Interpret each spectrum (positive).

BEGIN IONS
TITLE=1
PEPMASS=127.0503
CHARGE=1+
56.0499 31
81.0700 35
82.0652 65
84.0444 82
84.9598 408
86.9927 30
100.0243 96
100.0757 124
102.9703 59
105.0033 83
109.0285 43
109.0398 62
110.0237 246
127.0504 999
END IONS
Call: [M+H]+ of C5H6N2O2, probably Thymine, Cc1cnc(O)nc1O. RT 31 s.

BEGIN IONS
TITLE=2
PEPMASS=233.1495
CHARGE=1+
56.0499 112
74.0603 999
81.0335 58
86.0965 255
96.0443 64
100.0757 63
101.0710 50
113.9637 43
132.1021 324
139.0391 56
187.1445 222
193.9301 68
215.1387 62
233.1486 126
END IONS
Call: C10H21N2O4+; most likely C10H20N2O4 as [M+H]+. No structure assigned. RT 33 s.
Peak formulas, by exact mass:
m/z 233.1486 C10H21N2O4+ (precursor)
m/z 215.1387 C10H19N2O3+ (H2O lost)
m/z 187.1445 C9H19N2O2+ (CH2O2 lost)
m/z 132.1021 C6H14NO2+ (C4H7NO2 lost)
m/z 101.0710 C4H9N2O+ (C6H12O3 lost)
m/z 100.0757 C5H10NO+ (C5H11NO3 lost)
m/z 96.0443 C5H6NO+ (C5H15NO3 lost)
m/z 86.0965 C5H12N+ (C5H9NO4 lost)
m/z 81.0335 C5H5O+ (C5H16N2O3 lost)
m/z 74.0603 C3H8NO+ (C7H13NO3 lost)
m/z 56.0499 C3H6N+ (C7H15NO4 lost)
Chance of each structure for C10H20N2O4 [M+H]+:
Threonylleucine, CC(C)CC(NC(=O)C(N)C(C)O)C(=O)O, p=0.30
Thr-Ile, CCC(C)C(NC(=O)C(N)C(C)O)C(=O)O, p=0.10
other, p=0.60

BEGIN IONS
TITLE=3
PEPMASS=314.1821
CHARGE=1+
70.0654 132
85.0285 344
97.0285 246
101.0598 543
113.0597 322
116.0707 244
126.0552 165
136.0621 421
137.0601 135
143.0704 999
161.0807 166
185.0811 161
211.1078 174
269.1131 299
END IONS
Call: Best ion formula, uncertain: C12H28NO8+. RT 31 s.
Peak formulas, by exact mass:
m/z 185.0811 C9H13O4+ (C3H15NO4 lost)
m/z 161.0807 C7H13O4+ (C5H15NO4 lost)
m/z 143.0704 C7H11O3+ (C5H17NO5 lost)
m/z 137.0601 C8H9O2+ (C4H19NO6 lost)
m/z 113.0597 C6H9O2+
m/z 101.0598 C5H9O2+
m/z 97.0285 C5H5O2+
m/z 85.0285 C4H5O2+

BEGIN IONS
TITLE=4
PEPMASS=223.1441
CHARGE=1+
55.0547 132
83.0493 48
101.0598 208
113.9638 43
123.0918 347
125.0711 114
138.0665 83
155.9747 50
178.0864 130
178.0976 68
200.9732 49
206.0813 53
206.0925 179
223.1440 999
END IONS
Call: Best ion formula, uncertain: C12H19N2O2+. RT 34 s.
Peak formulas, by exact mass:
m/z 223.1440 C12H19N2O2+ (precursor)
m/z 178.0864 C10H12NO2+ (C2H7N lost)
m/z 125.0711 C6H9N2O+ (C6H10O lost)
m/z 123.0918 C7H11N2+ (C5H8O2 lost)
m/z 101.0598 C5H9O2+ (C7H10N2 lost)
m/z 83.0493 C5H7O+ (C7H12N2O lost)
m/z 55.0547 C4H7+ (C8H12N2O2 lost)

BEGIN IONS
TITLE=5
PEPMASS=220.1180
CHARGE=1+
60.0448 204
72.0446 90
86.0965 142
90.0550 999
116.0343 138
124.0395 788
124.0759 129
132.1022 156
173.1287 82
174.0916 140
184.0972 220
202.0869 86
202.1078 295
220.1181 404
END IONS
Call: [M+H]+ of C9H17NO5, probably pantothenic acid, CC(C)(CO)C(O)C(=O)NCCC(=O)O. RT 36 s.
Peak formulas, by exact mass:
m/z 220.1181 C9H18NO5+ (precursor)
m/z 202.1078 C9H16NO4+ (H2O lost)
m/z 184.0972 C9H14NO3+ (2 H2O lost)
m/z 132.1022 C6H14NO2+ (C3H4O3 lost)
m/z 124.0759 C7H10NO+ (C2H8O4 lost)
m/z 124.0395 C6H6NO2+ (C3H12O3 lost)
m/z 116.0343 C4H6NO3+ from *C(=O)NCCC(=O)O
m/z 90.0550 C3H8NO2+ (C6H10O3 lost)
m/z 86.0965 C5H12N+ (C4H6O5 lost)
m/z 72.0446 C3H6NO+ (C6H12O4 lost)
m/z 60.0448 C2H6NO+ (C7H12O4 lost)
Chance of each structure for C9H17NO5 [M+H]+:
pantothenic acid, CC(C)(CO)C(O)C(=O)NCCC(=O)O, p=0.78
CC(C)(CO)C(O)C(=O)OCCC(N)=O, p=0.06
other, p=0.16

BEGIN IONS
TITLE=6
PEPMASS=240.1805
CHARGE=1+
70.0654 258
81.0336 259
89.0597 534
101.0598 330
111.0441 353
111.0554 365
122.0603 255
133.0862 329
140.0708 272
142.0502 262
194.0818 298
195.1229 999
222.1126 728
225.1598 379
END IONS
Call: The ion is C10H26NO5+. This scan alone may not settle the call. RT 35 s.

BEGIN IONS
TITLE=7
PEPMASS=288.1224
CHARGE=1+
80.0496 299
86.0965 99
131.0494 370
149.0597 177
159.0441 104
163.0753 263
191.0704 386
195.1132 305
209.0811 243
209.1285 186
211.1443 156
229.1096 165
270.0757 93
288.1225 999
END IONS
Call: Best ion formula, uncertain: C16H18NO4+. RT 31 s.
Peak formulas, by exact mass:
m/z 288.1225 C16H18NO4+ (precursor)
m/z 229.1096 C14H15NO2+•
m/z 209.0811 C11H13O4+ (C5H5N lost)
m/z 191.0704 C11H11O3+ (C5H7NO lost)
m/z 163.0753 C10H11O2+ (C6H7NO2 lost)
m/z 159.0441 C10H7O2+ (C6H11NO2 lost)
m/z 149.0597 C9H9O2+ (C7H9NO2 lost)
m/z 131.0494 C9H7O+ (C7H11NO3 lost)
m/z 86.0965 C5H12N+
m/z 80.0496 C5H6N+
Chance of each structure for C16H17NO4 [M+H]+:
COc1ccc(C=CC(=O)N2CCC=CC2=O)cc1OC, p=0.08
COc1cc(C=CC(=O)N2CCC=CC2=O)cc(C)c1O, p=0.04
other, p=0.88

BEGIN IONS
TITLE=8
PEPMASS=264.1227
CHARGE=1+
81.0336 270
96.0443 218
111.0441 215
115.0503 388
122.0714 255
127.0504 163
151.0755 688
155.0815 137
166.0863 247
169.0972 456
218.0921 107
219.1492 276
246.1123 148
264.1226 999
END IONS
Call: Best ion formula, uncertain: C14H18NO4+. The call may need more than this one scan. RT 33 s.

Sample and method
Sample origin: Homo sapiens
MS platform: Q Exactive
Clinical group: schizophrenia
Method: positive mode, Q Exactive
Material: stool
Dataset: Schizophrenia and aging study
Repository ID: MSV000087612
